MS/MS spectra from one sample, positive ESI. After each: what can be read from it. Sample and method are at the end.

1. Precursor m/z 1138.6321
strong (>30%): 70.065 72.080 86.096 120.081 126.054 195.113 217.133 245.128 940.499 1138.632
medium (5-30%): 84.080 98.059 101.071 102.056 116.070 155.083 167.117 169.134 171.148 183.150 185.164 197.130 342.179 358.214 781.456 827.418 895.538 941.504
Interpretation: Fragments with one fitting formula: 169.134 C9H17N2O+, 120.081 C8H10N+, 116.070 C5H10NO2+, 102.056 C4H8NO2+, 101.071 C4H9N2O+, 86.096 C5H12N+, 70.065 C4H8N+. Eluted at 624 s.

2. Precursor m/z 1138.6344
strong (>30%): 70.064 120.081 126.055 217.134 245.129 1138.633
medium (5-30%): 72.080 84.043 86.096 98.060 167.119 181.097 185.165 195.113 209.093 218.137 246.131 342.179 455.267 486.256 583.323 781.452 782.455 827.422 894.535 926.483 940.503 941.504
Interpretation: Fragments with one fitting formula: 167.119 C9H15N2O+, 120.081 C8H10N+, 98.060 C5H8NO+, 86.096 C5H12N+, 70.064 C4H8N+. Eluted at 625 s.

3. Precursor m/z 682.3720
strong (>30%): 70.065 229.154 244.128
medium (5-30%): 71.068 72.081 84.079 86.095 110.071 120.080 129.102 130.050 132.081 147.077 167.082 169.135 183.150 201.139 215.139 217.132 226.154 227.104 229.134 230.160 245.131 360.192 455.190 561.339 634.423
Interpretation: Fragments with one fitting formula: 167.082 C8H11N2O2+, 147.077 C5H11N2O3+, 132.081 C9H10N+, 130.050 C5H8NO3+, 120.080 C8H10N+, 110.071 C5H8N3+, 72.081 C4H10N+, 70.065 C4H8N+. Eluted at 625 s.

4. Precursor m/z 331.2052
strong (>30%): 81.069 [C6H9+] 210.185 [C13H24NO+ (loss of C3H7NO2S)] 251.147 [C15H23OS+ (loss of CH8N2O2)] 268.172 [C15H26NOS+ (loss of CH5NO2)] 286.180
medium (5-30%): 55.018 [C3H3O+] 55.054 [C4H7+] 57.070 [C4H9+] 57.987 72.082 91.059 93.070 [C7H9+] 97.010 [C5H5S+] 111.044 [C6H7O2+] 116.069 120.013 120.046 128.001 132.009 133.102 [C10H13+ (loss of C6H18N2O3S)] 137.043 [C8H9S+ (loss of C8H22N2O3)] 162.053 174.054 186.090 206.116 211.189 252.149 314.176
Interpretation: Ion formula C16H31N2O3S+; adduct and structure open. Likely class: Carboxylic acids and derivatives. This scan alone may not settle the call. Eluted at 625 s.

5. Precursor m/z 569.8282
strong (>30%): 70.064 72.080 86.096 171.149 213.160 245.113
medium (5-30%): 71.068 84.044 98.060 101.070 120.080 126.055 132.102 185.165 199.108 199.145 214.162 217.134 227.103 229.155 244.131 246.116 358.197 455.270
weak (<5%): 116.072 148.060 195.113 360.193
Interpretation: Fragments with one fitting formula: 171.149 C9H19N2O+, 132.102 C6H14NO2+, 120.080 C8H10N+, 101.070 C4H9N2O+, 98.060 C5H8NO+, 86.096 C5H12N+, 84.044 C4H6NO+, 72.080 C4H10N+, 70.064 C4H8N+. Eluted at 625 s.

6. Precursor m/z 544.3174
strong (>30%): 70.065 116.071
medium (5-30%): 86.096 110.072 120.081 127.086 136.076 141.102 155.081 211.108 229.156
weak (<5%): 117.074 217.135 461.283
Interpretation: Fragments with one fitting formula: 136.076 C8H10NO+, 120.081 C8H10N+, 116.071 C5H10NO2+, 70.065 C4H8N+. Eluted at 625 s.

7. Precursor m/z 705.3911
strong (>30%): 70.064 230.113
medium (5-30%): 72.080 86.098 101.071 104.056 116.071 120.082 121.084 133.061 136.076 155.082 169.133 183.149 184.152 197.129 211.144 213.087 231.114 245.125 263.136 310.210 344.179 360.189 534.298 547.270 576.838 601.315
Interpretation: Fragments with one fitting formula: 155.082 C7H11N2O2+, 136.076 C8H10NO+, 101.071 C4H9N2O+, 70.064 C4H8N+. Eluted at 626 s.

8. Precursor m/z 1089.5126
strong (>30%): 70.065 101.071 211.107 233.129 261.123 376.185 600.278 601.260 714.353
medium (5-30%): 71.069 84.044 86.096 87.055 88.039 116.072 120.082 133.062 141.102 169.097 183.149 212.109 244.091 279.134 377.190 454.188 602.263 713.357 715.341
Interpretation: Fragments with one fitting formula: 141.102 C7H13N2O+, 101.071 C4H9N2O+, 88.039 C3H6NO2+, 87.055 C3H7N2O+, 86.096 C5H12N+, 70.065 C4H8N+. Eluted at 626 s.

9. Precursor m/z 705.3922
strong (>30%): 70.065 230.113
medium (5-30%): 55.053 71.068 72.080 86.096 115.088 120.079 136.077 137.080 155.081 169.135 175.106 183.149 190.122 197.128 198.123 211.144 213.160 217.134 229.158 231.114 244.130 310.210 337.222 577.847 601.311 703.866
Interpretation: Fragments with one fitting formula: 86.096 C5H12N+, 72.080 C4H10N+, 70.065 C4H8N+. Eluted at 626 s.

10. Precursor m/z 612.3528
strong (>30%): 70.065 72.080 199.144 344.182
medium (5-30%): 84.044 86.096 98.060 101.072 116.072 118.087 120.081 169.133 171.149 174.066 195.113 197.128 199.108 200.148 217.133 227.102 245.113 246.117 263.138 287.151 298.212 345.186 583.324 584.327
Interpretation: Fragments with one fitting formula: 120.081 C8H10N+, 98.060 C5H8NO+, 86.096 C5H12N+, 84.044 C4H6NO+, 72.080 C4H10N+, 70.065 C4H8N+. Eluted at 627 s.

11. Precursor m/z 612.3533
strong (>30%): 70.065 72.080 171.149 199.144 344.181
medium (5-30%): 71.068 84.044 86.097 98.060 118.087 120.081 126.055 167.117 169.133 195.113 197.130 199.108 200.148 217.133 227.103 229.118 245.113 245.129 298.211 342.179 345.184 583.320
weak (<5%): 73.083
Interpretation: Fragments with one fitting formula: 120.081 C8H10N+, 98.060 C5H8NO+, 86.097 C5H12N+, 84.044 C4H6NO+, 72.080 C4H10N+, 70.065 C4H8N+. Eluted at 627 s.

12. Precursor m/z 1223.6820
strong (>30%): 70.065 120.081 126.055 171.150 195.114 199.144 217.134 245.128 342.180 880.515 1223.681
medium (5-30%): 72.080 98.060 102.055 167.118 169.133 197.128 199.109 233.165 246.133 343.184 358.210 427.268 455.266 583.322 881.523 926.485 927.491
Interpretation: Fragments with one fitting formula: 171.150 C9H19N2O+, 167.118 C9H15N2O+, 120.081 C8H10N+, 102.055 C4H8NO2+, 98.060 C5H8NO+, 70.065 C4H8N+. Eluted at 628 s.

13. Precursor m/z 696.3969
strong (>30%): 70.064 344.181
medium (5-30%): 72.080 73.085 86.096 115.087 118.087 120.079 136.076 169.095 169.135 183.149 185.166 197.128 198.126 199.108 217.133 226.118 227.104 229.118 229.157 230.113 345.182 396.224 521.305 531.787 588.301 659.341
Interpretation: Fragments with one fitting formula: 136.076 C8H10NO+, 118.087 C5H12NO2+, 115.087 C5H11N2O+, 86.096 C5H12N+, 72.080 C4H10N+, 70.064 C4H8N+. Eluted at 628 s.

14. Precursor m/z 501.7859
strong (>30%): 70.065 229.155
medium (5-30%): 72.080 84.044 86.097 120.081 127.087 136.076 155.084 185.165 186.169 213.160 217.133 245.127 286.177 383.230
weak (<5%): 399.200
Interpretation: Fragments with one fitting formula: 136.076 C8H10NO+, 127.087 C6H11N2O+, 120.081 C8H10N+, 86.097 C5H12N+, 84.044 C4H6NO+, 72.080 C4H10N+, 70.065 C4H8N+. Eluted at 628 s.

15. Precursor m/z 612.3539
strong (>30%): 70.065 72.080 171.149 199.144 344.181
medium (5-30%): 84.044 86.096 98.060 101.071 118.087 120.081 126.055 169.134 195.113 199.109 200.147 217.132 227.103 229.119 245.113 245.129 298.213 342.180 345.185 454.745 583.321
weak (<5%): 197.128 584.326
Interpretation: Fragments with one fitting formula: 171.149 C9H19N2O+, 169.134 C9H17N2O+, 126.055 C6H8NO2+, 120.081 C8H10N+, 118.087 C5H12NO2+, 101.071 C4H9N2O+, 86.096 C5H12N+, 84.044 C4H6NO+, 72.080 C4H10N+, 70.065 C4H8N+. Eluted at 628 s.

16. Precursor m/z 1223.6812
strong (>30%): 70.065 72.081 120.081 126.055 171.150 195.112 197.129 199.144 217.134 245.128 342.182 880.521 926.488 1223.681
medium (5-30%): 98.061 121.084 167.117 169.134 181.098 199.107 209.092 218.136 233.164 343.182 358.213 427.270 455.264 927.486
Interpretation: Fragments with one fitting formula: 171.150 C9H19N2O+, 126.055 C6H8NO2+, 120.081 C8H10N+, 98.061 C5H8NO+, 72.081 C4H10N+, 70.065 C4H8N+. Eluted at 628 s.

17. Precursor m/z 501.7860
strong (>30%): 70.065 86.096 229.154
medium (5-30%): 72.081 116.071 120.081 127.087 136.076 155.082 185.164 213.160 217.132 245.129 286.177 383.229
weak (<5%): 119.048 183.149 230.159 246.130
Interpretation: Fragments with one fitting formula: 155.082 C7H11N2O2+, 136.076 C8H10NO+, 127.087 C6H11N2O+, 120.081 C8H10N+, 116.071 C5H10NO2+, 86.096 C5H12N+, 72.081 C4H10N+, 70.065 C4H8N+. Eluted at 629 s.

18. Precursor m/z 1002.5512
strong (>30%): 70.065 [C4H8N+] 86.096 [C5H12N+] 127.086 136.076 [C8H10NO+] 155.082 [C7H11N2O2+] 383.228 627.348
medium (5-30%): 72.080 [C4H10N+] 120.081 [C8H10N+] 183.148 185.164 [C10H21N2O+] 211.142 213.160 [C11H21N2O2+] 217.133 229.155 [C11H21N2O3+] 286.174 [C9H20N9O2+] 376.221 [C16H26N9O2+] 384.231 473.276 620.342 628.351 790.405 791.412 1002.551 [C49H72N13O10+ (precursor)]
weak (<5%): 137.082 244.130 245.131 592.345
Interpretation: Ion formula probably C49H72N13O10+. Eluted at 629 s.

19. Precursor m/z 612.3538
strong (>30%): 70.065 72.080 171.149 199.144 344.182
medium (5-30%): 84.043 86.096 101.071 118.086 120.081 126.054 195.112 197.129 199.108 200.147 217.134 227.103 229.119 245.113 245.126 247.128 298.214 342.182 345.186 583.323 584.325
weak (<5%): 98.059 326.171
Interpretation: Fragments with one fitting formula: 120.081 C8H10N+, 118.086 C5H12NO2+, 101.071 C4H9N2O+, 72.080 C4H10N+, 70.065 C4H8N+. Eluted at 629 s.

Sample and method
Organism or sample type: Pseudomonas aeruginosa
Instrument: timsTOF Pro
Preparation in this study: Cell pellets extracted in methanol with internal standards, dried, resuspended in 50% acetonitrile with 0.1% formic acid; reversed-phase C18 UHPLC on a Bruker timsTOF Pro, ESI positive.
Sample: strain: isolate ESP088; time: grown to OD600 about 2; material: bacterial cell pellet; extract: methanol; method: reversed-phase C18 LC-MS, ESI positive, timsTOF Pro; medium: LB medium
Title: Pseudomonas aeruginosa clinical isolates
